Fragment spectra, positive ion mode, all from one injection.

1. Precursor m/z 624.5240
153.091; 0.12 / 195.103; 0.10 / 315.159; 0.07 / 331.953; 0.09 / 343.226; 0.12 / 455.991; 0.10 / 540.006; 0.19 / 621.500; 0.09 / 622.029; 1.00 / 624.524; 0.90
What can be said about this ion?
Best ion formula, uncertain: C37H70NO6+. A better scan would help confirm this. tR 563 s.

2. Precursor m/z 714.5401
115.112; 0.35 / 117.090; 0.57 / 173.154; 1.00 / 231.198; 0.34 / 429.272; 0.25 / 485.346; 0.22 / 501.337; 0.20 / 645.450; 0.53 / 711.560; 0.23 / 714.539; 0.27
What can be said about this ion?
Fragments with one fitting formula: 115.112 C7H15O+. Formula: undetermined. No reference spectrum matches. tR 550 s.

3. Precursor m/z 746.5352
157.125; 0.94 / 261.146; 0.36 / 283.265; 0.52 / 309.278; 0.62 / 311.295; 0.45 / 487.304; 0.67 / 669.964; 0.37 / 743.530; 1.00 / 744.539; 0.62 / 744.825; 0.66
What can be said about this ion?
Formula: undetermined. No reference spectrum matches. tR 531 s.

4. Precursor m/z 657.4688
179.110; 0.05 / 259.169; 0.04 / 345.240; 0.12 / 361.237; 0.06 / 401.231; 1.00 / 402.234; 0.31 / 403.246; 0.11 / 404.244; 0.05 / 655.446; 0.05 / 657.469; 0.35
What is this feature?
Best ion formula, uncertain: C38H66NaO7+. Estimated probability 0.57. tR 544 s.
Peak assignments: 401.231 C22H34NaO5+; 345.240 C20H34NaO3+; 259.169 C17H23O2+

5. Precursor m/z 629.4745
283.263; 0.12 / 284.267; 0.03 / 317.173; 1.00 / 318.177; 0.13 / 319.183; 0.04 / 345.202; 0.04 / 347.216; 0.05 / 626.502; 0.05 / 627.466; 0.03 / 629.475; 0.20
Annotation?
Best ion formula, uncertain: C37H66NaO6+. This ion alone may not settle the call. Estimated probability 0.64. tR 569 s.
Peak assignments: 629.475 precursor; 345.202 C19H30NaO4+; 283.263 C18H35O2+

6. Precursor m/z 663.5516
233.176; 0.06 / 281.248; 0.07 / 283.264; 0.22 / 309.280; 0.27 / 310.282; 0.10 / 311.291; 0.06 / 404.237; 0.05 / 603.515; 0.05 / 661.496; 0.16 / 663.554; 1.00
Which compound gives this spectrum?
Best ion formula, uncertain: C41H75O6+. A better scan would help confirm this. tR 572 s.

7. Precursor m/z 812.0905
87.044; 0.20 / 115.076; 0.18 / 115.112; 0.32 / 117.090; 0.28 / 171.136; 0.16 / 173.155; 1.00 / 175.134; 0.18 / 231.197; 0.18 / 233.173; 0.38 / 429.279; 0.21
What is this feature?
Fragments with one fitting formula: 173.155 C10H21O2+, 115.076 C6H11O2+, 87.044 C4H7O2+. Formula: undetermined. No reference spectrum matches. tR 577 s.

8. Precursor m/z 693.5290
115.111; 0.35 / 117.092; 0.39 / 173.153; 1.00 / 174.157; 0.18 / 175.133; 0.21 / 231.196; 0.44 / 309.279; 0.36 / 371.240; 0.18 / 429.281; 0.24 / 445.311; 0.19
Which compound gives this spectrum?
Fragments with one fitting formula: 117.092 C6H13O2+. Formula: undetermined. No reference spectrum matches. tR 537 s.

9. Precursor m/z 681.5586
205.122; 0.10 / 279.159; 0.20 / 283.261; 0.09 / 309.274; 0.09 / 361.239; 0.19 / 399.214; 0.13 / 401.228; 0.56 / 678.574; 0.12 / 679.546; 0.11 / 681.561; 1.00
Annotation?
Formula: undetermined. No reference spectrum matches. tR 558 s.

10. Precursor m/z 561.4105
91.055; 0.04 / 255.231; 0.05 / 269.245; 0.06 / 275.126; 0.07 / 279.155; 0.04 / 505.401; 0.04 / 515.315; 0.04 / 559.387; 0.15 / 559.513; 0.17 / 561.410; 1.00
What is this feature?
Best ion formula, uncertain: C32H58NaO6+. This ion alone may not settle the call. tR 532 s.

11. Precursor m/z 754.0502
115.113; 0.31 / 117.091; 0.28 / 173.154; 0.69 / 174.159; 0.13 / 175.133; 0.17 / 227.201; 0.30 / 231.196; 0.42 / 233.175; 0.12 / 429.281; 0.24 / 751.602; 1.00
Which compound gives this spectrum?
Fragments with one fitting formula: 173.154 C10H21O2+, 117.091 C6H13O2+. Formula: undetermined. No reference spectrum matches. tR 556 s.

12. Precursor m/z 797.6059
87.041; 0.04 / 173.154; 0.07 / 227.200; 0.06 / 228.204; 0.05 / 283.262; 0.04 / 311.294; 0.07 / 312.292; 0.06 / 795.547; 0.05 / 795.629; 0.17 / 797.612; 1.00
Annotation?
Best ion formula, uncertain: C44H86NaO10+. This ion alone may not settle the call. tR 532 s.

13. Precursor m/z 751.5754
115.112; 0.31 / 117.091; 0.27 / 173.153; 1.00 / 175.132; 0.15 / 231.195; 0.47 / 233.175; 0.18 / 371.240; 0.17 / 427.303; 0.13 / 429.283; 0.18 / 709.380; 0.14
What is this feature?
Fragments with one fitting formula: 117.091 C6H13O2+. Formula: undetermined. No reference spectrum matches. tR 558 s.

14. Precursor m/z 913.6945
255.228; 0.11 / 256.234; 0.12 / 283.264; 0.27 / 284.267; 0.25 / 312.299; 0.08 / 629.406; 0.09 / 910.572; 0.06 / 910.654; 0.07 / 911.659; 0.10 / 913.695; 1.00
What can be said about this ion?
Best ion formula, uncertain: C50H98NaO12+. This ion alone may not settle the call. tR 578 s.

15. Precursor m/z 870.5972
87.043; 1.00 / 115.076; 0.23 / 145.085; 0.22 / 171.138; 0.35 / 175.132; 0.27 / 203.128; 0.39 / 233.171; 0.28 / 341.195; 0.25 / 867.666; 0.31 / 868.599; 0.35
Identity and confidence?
Fragments with one fitting formula: 115.076 C6H11O2+, 87.043 C4H7O2+. Formula: undetermined. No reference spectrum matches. tR 546 s.

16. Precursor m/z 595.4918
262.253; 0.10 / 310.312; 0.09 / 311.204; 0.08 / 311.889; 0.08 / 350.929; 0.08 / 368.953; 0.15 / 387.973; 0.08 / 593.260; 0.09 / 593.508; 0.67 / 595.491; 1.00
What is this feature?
Best ion formula, uncertain: C34H68NaO6+. This ion alone may not settle the call. tR 595 s.

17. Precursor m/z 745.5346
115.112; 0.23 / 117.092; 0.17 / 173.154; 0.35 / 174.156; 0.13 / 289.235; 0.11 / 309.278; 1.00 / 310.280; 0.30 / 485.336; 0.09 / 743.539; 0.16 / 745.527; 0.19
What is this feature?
Fragments with one fitting formula: 173.154 C10H21O2+, 117.092 C6H13O2+, 115.112 C7H15O+. Formula: undetermined. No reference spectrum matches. tR 559 s.

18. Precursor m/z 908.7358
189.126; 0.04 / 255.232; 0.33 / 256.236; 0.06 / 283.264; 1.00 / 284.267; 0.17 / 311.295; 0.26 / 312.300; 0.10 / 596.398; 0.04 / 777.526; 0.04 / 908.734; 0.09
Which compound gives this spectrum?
C50H102NO12+; most likely C50H98O12 as [M+NH4]+. No structure assigned. Estimated probability 0.79. tR 579 s.
Structure candidates for C50H98O12 [M+NH4]+, most likely first: 48% CCCCCCCCCCCCCCCC(=O)OCCOCCOCCOCCOCCOCCOCCOCCOCCOC(=O)CCCCCCCCCCCCCCC; 52% something else
Peak assignments: 908.734 precursor; 596.398 C29H58NO11+; 311.295 C20H39O2+; 283.264 C18H35O2+; 255.232 C16H31O2+

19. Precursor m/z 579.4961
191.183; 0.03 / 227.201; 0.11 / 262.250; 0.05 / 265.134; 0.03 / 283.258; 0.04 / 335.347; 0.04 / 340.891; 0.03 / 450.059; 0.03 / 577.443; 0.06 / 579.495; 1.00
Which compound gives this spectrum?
Best ion formula, uncertain: C34H68NaO5+. This ion alone may not settle the call. tR 575 s.

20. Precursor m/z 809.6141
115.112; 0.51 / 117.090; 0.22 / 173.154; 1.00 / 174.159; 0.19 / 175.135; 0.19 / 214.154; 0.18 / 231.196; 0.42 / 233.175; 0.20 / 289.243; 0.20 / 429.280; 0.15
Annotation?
Fragments with one fitting formula: 173.154 C10H21O2+, 115.112 C7H15O+. Formula: undetermined. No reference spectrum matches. tR 579 s.

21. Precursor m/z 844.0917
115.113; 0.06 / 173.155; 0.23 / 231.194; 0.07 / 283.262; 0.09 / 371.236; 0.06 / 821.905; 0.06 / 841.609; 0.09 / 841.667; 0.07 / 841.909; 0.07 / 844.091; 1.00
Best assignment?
Fragments with one fitting formula: 173.155 C10H21O2+, 115.113 C7H15O+. Formula: undetermined. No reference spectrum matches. tR 590 s.

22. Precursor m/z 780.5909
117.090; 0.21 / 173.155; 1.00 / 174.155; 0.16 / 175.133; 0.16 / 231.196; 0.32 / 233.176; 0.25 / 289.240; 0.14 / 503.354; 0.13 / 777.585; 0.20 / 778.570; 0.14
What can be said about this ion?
Fragments with one fitting formula: 173.155 C10H21O2+. Formula: undetermined. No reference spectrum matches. tR 566 s.

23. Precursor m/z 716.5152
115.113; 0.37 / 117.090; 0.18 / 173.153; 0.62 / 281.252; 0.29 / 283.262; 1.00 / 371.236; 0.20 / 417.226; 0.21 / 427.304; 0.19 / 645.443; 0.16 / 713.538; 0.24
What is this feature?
Fragments with one fitting formula: 115.113 C7H15O+. Formula: undetermined. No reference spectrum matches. tR 551 s.

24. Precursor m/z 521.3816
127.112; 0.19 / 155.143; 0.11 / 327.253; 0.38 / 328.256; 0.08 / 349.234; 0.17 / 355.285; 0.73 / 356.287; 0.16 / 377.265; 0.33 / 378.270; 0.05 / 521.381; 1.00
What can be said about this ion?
Best ion formula, uncertain: C29H54NaO6+. tR 546 s.
Peak assignments: 521.381 precursor; 377.265 C21H38NaO4+; 355.285 C21H39O4+; 349.234 C19H34NaO4+; 327.253 C19H35O4+; 155.143 C10H19O+; 127.112 C8H15O+

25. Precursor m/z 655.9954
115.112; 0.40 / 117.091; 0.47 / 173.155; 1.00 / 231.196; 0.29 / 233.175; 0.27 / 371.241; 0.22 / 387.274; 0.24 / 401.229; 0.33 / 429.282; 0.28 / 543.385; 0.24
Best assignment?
Formula: undetermined. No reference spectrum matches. tR 529 s.

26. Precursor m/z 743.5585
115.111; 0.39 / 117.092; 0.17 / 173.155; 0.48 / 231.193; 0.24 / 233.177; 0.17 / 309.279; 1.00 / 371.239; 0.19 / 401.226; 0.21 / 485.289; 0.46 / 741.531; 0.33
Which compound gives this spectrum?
Fragments with one fitting formula: 173.155 C10H21O2+, 117.092 C6H13O2+. Formula: undetermined. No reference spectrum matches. tR 558 s.

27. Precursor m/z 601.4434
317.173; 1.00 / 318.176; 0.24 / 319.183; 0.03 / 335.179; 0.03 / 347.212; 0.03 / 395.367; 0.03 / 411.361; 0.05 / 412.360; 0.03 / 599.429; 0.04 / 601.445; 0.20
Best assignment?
Best ion formula, uncertain: C37H61O6+. A better scan would help confirm this. tR 541 s.

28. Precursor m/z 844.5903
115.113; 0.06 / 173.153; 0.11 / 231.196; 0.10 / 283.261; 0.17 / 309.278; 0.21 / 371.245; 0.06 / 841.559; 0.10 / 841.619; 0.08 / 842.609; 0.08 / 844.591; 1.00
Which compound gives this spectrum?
Fragments with one fitting formula: 115.113 C7H15O+. Formula: undetermined. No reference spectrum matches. tR 592 s.

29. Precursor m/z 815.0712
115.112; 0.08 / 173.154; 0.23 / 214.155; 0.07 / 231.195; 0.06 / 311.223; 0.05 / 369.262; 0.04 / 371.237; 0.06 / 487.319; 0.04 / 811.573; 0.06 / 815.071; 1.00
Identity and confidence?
Fragments with one fitting formula: 173.154 C10H21O2+. Formula: undetermined. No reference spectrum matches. tR 577 s.

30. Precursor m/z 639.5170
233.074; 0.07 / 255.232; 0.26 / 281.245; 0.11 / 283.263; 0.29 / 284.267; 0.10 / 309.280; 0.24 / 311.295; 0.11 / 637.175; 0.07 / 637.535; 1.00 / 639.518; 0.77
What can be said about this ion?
Formula: undetermined. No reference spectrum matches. tR 589 s.

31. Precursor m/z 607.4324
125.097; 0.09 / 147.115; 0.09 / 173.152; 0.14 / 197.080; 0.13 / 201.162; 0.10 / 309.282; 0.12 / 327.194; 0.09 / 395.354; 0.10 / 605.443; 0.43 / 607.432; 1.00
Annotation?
Best ion formula, uncertain: C37H60NaO5+. This ion alone may not settle the call. tR 535 s.

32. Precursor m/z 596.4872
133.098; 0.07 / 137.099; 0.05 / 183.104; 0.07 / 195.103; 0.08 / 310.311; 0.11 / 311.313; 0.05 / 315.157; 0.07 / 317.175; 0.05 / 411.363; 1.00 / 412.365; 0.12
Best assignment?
Composition C35H66NO6+; not identified further. A better scan would help confirm this. Some main peaks are unassigned, so the spectrum may be mixed. tR 542 s.

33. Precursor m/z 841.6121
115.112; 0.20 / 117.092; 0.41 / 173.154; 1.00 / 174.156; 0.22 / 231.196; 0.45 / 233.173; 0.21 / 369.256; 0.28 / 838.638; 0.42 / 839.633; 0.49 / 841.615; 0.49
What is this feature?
Fragments with one fitting formula: 117.092 C6H13O2+. Formula: undetermined. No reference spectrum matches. tR 588 s.

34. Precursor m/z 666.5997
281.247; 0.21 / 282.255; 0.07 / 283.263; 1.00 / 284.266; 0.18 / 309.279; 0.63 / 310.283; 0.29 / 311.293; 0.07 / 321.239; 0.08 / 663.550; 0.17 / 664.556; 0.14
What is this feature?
Best ion formula, uncertain: C41H80NO5+. A better scan would help confirm this. Estimated probability 0.71. tR 590 s.
Peak assignments: 311.293 C20H39O2+; 309.279 C20H37O2+; 283.263 C18H35O2+; 281.247 C18H33O2+

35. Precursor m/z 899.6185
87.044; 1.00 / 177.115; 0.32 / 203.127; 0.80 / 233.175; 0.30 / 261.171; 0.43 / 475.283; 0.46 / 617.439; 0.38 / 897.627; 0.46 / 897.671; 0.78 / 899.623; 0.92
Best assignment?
Fragments with one fitting formula: 87.044 C4H7O2+. Formula: undetermined. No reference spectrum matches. tR 552 s.

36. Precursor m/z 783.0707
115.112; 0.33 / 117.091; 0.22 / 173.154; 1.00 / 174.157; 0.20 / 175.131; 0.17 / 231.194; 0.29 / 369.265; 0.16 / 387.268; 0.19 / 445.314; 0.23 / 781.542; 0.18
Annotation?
Fragments with one fitting formula: 173.154 C10H21O2+. Formula: undetermined. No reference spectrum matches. tR 566 s.

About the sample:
Sample origin: Homo sapiens
MS platform: maXis
Run details: time: lab visit; treatment: immunosuppressant therapy after organ transplant; side: Left; clinical group: transplant recipients, chronic illness; method: reverse phase C18, ESI positive, maXis Impact HD; extract: methanol 100%; material: hand skin swab
Project: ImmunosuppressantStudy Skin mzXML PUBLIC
